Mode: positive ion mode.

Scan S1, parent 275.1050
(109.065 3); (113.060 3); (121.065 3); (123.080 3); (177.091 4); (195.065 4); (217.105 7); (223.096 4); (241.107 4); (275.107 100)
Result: Fragments with one fitting formula: 121.065 C8H9O+, 113.060 C6H9O2+, 109.065 C7H9O+. It comes off at 2.5 min.

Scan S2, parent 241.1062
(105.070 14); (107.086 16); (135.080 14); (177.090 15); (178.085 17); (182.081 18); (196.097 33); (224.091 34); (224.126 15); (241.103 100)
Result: Fragments with one fitting formula: 135.080 C9H11O+, 107.086 C8H11+, 105.070 C8H9+. It comes off at 2.5 min.

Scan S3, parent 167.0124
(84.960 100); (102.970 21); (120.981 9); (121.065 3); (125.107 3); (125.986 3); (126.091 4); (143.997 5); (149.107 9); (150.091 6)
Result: Reads as calcium adduct ion (CaC5H7N2O2+). It comes off at 2.6 min.

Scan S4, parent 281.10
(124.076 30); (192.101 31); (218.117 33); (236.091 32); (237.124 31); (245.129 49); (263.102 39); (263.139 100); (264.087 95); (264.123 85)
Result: Reads as calcium adduct ion (CaC8H21N2O6+). It comes off at 2.6 min.

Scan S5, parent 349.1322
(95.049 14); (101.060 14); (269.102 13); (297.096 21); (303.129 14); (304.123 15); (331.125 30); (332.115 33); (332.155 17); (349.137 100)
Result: Fragments with one fitting formula: 101.060 C5H9O2+, 95.049 C6H7O+. It comes off at 2.6 min.

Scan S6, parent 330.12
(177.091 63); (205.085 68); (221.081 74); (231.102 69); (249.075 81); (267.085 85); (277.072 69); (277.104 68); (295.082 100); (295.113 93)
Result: Not annotated. It comes off at 2.6 min.

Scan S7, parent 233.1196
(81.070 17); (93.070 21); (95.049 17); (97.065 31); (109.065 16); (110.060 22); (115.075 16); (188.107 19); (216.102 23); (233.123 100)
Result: Fragments with one fitting formula: 97.065 C6H9O+, 81.070 C6H9+. It comes off at 2.6 min.

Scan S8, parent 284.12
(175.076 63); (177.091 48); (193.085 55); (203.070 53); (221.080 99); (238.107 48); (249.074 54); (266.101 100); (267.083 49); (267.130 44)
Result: No annotation. It comes off at 2.7 min.

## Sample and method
Source given for the study: environmental samples
MS platform: Q Exactive
Preparation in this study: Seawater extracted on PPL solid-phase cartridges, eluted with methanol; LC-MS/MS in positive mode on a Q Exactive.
Sample: method: positive mode; extract: PPL solid-phase extraction; material: seawater dissolved organic matter
Project: Marine DOM Hawaii K-Bay Survey
Accession: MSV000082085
